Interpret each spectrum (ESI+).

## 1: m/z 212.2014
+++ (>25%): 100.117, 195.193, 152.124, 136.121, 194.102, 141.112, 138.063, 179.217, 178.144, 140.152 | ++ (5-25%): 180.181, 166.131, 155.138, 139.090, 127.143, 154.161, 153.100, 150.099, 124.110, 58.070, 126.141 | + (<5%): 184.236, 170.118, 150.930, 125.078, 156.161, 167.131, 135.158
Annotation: Ion formula probably C13H26NO+. Some main peaks are unassigned, so the spectrum may be mixed. tR 28.7 min.

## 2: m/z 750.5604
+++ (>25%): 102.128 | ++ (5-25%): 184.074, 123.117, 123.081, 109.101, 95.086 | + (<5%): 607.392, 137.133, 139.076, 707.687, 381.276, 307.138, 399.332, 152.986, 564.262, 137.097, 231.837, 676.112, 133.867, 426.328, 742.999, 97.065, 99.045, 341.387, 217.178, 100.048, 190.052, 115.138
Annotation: Fragments with one fitting formula: 123.117 C9H15+, 123.081 C8H11O+, 109.101 C8H13+, 102.128 C6H16N+, 95.086 C7H11+. tR 28.7 min.

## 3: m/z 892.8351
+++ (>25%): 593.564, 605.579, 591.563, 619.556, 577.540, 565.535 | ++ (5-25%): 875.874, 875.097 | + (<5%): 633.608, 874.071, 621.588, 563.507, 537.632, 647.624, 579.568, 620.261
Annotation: The ion is C56H110NO6+. Likely class: Glycerolipids. This scan alone may not settle the call. Estimated probability 0.98. tR 28.7 min.
Peak formulas, by exact mass: m/z 619.556 C39H73NO4+•

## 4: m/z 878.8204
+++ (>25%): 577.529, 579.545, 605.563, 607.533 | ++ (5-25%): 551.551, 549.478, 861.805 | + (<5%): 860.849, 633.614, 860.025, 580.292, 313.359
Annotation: Ion formula probably C55H108NO6+. This scan alone may not settle the call. tR 28.8 min.

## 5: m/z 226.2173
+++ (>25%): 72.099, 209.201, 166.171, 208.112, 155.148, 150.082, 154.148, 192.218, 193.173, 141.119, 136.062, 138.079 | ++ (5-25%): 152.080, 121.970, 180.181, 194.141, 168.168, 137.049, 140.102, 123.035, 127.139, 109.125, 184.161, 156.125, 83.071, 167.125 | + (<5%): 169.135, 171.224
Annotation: Ion formula probably C14H28NO+. This scan alone may not settle the call. Some main peaks are unassigned, so the spectrum may be mixed. tR 28.8 min.

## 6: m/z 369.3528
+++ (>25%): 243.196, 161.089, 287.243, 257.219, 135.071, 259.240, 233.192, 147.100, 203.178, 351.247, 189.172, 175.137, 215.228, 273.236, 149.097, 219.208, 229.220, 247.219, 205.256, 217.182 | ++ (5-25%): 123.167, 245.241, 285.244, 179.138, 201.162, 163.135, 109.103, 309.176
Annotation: Ion formula probably C27H45+. This scan alone may not settle the call. Some main peaks are unassigned, so the spectrum may be mixed. tR 28.8 min.

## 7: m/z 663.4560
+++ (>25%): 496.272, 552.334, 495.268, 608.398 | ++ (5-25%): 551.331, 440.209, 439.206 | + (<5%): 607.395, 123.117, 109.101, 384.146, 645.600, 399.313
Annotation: Likely Tris(2,4-di-tert-butylphenyl)phosphate, CC(C)(C)c1ccc(OP(=O)(Oc2ccc(C(C)(C)C)cc2C(C)(C)C)Oc2ccc(C(C)(C)C)cc2C(C)(C)C)c(C(C)(C)C)c1 (C42H63O4P, [M+H]+). tR 28.8 min.

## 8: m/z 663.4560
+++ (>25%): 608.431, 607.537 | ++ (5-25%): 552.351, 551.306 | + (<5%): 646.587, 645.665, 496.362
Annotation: The ion is C42H64O4P+. This scan alone may not settle the call. tR 28.8 min.

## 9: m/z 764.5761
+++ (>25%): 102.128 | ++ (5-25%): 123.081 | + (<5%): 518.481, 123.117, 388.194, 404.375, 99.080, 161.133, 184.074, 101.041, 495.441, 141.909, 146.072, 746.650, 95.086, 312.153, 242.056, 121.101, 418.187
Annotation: Fragments with one fitting formula: 123.081 C8H11O+, 102.128 C6H16N+. tR 28.8 min.

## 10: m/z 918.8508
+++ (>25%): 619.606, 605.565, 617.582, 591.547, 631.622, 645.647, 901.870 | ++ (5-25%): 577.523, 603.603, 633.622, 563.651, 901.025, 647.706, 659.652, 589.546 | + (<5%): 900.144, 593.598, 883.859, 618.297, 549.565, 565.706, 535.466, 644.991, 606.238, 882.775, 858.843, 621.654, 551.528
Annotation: Likely formula C58H108O6 ([M+NH4]+, ion C58H112NO6+). tR 28.8 min.

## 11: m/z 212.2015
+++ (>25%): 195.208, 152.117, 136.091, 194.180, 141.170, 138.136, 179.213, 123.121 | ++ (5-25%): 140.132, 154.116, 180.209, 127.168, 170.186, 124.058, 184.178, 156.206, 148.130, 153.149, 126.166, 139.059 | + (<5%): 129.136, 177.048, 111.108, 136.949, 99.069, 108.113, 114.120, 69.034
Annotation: Ion formula probably C13H26NO+. Some main peaks are unassigned, so the spectrum may be mixed. tR 28.9 min.

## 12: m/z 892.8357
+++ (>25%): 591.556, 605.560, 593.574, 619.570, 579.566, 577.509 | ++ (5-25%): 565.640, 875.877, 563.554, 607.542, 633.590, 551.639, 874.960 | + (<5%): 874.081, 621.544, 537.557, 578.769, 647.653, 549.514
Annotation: The ion is C56H110NO6+. tR 28.9 min.

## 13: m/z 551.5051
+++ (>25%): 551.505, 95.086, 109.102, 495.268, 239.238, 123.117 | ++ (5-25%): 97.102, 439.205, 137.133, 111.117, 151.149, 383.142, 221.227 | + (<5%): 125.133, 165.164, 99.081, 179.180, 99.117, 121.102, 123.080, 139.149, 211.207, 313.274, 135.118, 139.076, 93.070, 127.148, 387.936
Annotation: The ion is C35H67O4+. Likely class: Glycerolipids. Estimated probability 1.00. tR 28.9 min.
Peak formulas, by exact mass: m/z 95.086 C7H11+ | m/z 97.102 C7H13+ | m/z 109.102 C8H13+ | m/z 111.117 C8H15+ | m/z 123.117 C9H15+ | m/z 125.133 C9H17+ | m/z 137.133 C10H17+ | m/z 151.149 C11H19+ | m/z 165.164 C12H21+ | m/z 221.227 C16H29+ | m/z 239.238 C16H31O+ | m/z 551.505 C35H67O4+ precursor

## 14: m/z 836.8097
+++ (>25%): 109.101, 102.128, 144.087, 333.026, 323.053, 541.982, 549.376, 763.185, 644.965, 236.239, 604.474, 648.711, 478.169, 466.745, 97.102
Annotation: Ion formula probably C53H106NO5+. tR 28.9 min.

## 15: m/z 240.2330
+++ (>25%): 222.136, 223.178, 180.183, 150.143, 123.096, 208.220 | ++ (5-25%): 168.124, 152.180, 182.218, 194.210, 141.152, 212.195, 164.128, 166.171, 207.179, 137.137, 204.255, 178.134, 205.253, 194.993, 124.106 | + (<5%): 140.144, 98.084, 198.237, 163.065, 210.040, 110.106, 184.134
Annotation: Ion formula probably C15H30NO+. Some main peaks are unassigned, so the spectrum may be mixed. tR 28.9 min.

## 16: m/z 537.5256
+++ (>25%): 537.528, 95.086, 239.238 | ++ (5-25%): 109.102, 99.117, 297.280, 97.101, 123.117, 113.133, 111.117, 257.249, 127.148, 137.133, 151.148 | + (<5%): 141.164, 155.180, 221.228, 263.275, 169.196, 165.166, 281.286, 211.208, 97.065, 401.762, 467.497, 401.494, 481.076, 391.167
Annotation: Ranked ion formulas (unconfirmed): C35H69O3+, score 0.87. If right, neutral C35H68O3, [M+H]+. If C35H69O3+: main product ions: 297.280 C19H37O2+, 281.286 C19H37O+, 263.275 C19H35+, 257.249 C16H33O2+, 239.238 C16H31O+, 169.196 C12H25+, 155.180 C11H23+, 151.148 C11H19+, 141.164 C10H21+, 137.133 C10H17+, 127.148 C9H19+, 123.117 C9H15+, 113.133 C8H17+, 111.117 C8H15+, 109.102 C8H13+, 99.117 C7H15+, 97.101 C7H13+, 97.065 C6H9O+, 95.086 C7H11+. tR 28.9 min.

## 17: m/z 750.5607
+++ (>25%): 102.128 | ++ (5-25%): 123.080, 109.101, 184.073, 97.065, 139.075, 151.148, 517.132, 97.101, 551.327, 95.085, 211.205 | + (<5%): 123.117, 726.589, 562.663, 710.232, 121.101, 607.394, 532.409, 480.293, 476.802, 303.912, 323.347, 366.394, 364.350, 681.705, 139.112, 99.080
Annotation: Fragments with one fitting formula: 151.148 C11H19+, 109.101 C8H13+, 102.128 C6H16N+, 97.101 C7H13+, 95.085 C7H11+. tR 28.9 min.

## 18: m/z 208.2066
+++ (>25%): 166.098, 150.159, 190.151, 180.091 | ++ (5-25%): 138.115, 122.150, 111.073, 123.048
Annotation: Ion formula probably C14H26N+. Some main peaks are unassigned, so the spectrum may be mixed. tR 29.0 min.

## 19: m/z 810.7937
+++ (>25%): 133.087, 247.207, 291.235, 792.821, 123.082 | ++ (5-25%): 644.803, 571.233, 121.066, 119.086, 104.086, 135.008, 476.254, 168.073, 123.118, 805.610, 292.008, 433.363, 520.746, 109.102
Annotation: Likely formula C51H100O5 ([M+NH4]+, ion C51H104NO5+). Estimated probability 0.77. tR 29.0 min.
Peak formulas, by exact mass: m/z 109.102 C8H13+ | m/z 119.086 C9H11+ | m/z 121.066 C8H9O+ | m/z 123.082 C8H11O+ | m/z 123.118 C9H15+ | m/z 247.207 C17H27O+

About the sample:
Sample origin: Homo sapiens
Mass spectrometer: LTQ Orbitrap Velos
Treatment: mock infection
Time: 24 h
Material: cells
Strain: HEK293T-ACE2
Data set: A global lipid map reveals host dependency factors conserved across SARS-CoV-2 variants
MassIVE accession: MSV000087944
